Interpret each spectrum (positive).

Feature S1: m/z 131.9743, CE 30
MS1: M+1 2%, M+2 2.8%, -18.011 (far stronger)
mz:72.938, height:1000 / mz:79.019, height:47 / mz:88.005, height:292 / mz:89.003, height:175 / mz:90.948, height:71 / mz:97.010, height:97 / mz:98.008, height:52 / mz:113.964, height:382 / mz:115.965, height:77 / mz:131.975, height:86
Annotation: Reads as iron adduct ion (FeC2H6NO2+). RT 15.6 min.

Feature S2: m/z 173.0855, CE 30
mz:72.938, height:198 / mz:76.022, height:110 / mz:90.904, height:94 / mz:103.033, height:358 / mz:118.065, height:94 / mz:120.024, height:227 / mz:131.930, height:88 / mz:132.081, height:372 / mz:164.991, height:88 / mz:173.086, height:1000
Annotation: Best ion formula, uncertain: C6H13N4S+. A better scan would help confirm this. The spectrum may be mixed. RT 15.7 min.

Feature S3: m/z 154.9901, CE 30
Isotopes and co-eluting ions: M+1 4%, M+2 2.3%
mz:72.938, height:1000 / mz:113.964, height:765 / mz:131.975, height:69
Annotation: Reads as inorganic or metal-containing ion. RT 15.7 min.

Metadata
Source: Homo sapiens
Mass spectrometer: Thermo Q Exactive Orbitrap
Run details: time: 24 h; treatment: normoxia (control); material: cultured cells; method: positive mode, reversed phase; strain: T24 bladder cancer cell line; chromatography: Reversed phase; Acquity UPLC HSS T3 (150 x 2.1mm,1.8um)
Study: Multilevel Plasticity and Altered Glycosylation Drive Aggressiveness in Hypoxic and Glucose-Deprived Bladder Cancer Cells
